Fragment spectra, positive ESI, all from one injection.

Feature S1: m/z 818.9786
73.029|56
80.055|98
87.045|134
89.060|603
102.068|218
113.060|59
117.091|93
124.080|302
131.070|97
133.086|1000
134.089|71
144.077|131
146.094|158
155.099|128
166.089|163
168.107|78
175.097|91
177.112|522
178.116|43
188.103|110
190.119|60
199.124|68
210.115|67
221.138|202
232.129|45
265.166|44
Low-mass fragments fit 89.060 C4H9O2+, 87.045 C4H7O2+, 73.029 C3H5O2+. RT = 5.4 min

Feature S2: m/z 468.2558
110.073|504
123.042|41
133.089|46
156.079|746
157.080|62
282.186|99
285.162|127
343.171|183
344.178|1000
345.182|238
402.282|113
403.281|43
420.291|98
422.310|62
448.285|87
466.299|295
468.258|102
Candidate ion formulas, none certain: C28H38NO3S+ 0.14. RT = 4.4 min

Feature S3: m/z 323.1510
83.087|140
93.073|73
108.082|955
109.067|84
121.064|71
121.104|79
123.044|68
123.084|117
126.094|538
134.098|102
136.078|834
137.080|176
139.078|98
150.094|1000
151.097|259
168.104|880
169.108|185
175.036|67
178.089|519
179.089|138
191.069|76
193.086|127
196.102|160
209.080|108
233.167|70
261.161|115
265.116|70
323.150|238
Low-mass fragments fit 108.082 C7H10N+, 83.087 C6H11+. RT = 4.4 min

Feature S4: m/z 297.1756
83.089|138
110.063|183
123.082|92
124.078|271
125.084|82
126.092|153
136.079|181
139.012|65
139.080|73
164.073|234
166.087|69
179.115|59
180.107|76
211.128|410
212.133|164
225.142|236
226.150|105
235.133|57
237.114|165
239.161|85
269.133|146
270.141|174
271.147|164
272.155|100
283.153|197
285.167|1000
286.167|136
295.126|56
Unknown. RT = 4.6 min

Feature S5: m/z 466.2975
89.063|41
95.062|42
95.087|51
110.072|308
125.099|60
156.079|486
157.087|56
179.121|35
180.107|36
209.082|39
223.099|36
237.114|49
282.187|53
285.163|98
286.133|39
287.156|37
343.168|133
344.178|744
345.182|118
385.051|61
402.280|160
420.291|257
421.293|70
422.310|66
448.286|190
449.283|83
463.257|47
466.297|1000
Precursor loses H2O to 448.286, CH2O2 to 420.291, CH2O2 + H2O to 402.280. Low-mass fragments fit 95.062 C5H7N2+. RT = 4.3 min

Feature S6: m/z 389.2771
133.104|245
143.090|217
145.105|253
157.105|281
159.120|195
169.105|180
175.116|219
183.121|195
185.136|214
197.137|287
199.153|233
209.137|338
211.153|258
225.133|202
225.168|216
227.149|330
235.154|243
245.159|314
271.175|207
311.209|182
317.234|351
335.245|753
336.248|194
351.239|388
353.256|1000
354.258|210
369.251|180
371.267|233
Precursor loses H2O to 371.267, 2 H2O to 353.256, 3 H2O to 335.245. RT = 5.4 min

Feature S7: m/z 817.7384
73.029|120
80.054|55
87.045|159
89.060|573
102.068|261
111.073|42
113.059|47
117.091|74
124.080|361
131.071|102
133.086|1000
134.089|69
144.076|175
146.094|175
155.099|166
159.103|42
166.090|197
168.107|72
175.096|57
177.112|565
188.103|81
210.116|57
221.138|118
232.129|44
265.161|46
Low-mass fragments fit 89.060 C4H9O2+, 87.045 C4H7O2+, 73.029 C3H5O2+. RT = 5.4 min

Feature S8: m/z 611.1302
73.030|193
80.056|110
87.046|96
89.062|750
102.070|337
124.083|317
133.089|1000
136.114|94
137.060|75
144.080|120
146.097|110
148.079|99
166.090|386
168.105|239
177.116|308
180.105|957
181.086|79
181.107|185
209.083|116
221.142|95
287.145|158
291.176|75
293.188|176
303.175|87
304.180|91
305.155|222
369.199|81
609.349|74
Low-mass fragments fit 136.114 C9H14N+, 73.030 C3H5O2+. RT = 5.2 min

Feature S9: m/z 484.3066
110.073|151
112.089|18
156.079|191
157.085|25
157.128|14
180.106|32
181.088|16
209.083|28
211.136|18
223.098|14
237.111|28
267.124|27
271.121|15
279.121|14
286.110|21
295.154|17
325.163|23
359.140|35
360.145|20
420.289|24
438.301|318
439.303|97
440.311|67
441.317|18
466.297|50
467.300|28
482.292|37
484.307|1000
Candidate ion formulas, none certain: C22H47NO8P+ 0.11. Precursor loses H2O to 466.297, CH2O2 to 438.301. RT = 4.3 min

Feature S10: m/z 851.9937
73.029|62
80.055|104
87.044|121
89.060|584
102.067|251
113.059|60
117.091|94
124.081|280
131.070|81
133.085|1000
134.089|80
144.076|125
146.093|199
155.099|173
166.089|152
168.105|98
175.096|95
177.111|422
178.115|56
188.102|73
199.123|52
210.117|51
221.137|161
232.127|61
Low-mass fragments fit 89.060 C4H9O2+, 87.044 C4H7O2+, 73.029 C3H5O2+. RT = 5.4 min

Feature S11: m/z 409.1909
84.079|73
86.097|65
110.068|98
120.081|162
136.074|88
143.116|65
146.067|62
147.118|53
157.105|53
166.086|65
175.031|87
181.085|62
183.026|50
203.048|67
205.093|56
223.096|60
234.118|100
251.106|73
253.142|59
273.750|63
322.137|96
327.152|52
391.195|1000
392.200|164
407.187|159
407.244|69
Low-mass fragments fit 120.081 C8H10N+, 86.097 C5H12N+. RT = 3.2 min

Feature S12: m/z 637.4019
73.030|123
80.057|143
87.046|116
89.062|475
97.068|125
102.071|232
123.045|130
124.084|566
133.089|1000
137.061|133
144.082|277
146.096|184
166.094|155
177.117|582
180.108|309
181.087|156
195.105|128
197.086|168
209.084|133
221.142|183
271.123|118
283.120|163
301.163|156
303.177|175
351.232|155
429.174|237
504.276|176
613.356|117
Low-mass fragments fit 87.046 C4H7O2+, 73.030 C3H5O2+. RT = 5.3 min

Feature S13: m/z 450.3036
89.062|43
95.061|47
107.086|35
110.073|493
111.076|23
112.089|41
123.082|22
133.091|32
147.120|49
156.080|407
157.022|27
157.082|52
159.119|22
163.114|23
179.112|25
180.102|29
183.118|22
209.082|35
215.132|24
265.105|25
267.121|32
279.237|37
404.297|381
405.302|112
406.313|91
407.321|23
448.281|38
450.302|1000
Precursor loses CO2 to 406.313, CH2O2 to 404.297. Low-mass fragments fit 107.086 C8H11+, 95.061 C5H7N2+. RT = 4.7 min

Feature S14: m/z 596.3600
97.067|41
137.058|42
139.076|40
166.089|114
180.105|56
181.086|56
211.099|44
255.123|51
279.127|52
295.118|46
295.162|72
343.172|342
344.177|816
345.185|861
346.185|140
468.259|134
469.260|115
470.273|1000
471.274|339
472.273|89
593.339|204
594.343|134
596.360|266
Candidate ion formulas, none certain: C32H54NO7S+ 0.15. RT = 4.7 min

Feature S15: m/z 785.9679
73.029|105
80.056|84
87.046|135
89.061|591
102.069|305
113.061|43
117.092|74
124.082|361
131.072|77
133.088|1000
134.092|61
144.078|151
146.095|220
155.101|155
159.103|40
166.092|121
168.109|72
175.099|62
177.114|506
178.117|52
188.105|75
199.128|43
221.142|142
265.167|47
Low-mass fragments fit 117.092 C6H13O2+, 89.061 C4H9O2+, 73.029 C3H5O2+. RT = 5.4 min

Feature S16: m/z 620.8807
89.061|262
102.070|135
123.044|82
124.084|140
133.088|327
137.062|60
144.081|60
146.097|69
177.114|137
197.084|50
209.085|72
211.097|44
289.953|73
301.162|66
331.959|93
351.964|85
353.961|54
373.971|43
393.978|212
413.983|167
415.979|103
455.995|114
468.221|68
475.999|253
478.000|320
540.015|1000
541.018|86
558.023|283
Low-mass fragments fit 146.097 C10H12N+, 144.081 C10H10N+, 89.061 C4H9O2+. RT = 5.2 min

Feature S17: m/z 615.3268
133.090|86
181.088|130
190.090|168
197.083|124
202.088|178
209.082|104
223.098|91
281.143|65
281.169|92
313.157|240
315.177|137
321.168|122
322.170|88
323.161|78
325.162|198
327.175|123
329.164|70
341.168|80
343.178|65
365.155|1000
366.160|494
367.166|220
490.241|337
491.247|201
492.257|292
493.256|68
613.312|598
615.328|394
Candidate ion formulas, none certain: C33H47N2O9+ 0.32. RT = 4.7 min

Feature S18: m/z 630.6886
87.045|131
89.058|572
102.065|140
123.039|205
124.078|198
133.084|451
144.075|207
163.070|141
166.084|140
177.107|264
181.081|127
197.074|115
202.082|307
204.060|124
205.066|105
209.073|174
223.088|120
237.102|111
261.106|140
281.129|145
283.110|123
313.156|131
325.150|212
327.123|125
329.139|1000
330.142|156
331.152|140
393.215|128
Low-mass fragments fit 144.075 C5H10N3O2+, 102.065 C3H8N3O+, 89.058 C4H9O2+, 87.045 C4H7O2+. RT = 5.0 min

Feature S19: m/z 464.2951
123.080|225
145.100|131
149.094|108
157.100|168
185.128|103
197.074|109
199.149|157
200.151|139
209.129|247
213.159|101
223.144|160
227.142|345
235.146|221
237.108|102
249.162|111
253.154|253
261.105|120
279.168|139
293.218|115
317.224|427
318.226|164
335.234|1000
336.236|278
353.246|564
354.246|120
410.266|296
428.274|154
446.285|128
Candidate ion formulas, none certain: C25H42N3O3S+ 0.41. Precursor loses H2O to 446.285, 2 H2O to 428.274, 3 H2O to 410.266. RT = 5.0 min

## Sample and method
Species: Homo sapiens
Acquired on: maXis
Method: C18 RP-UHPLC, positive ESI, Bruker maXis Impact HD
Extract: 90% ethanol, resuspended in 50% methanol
Material: feces (swab extract)
Data set: feeding study
Keywords: human, fecal, swab wash test
Repository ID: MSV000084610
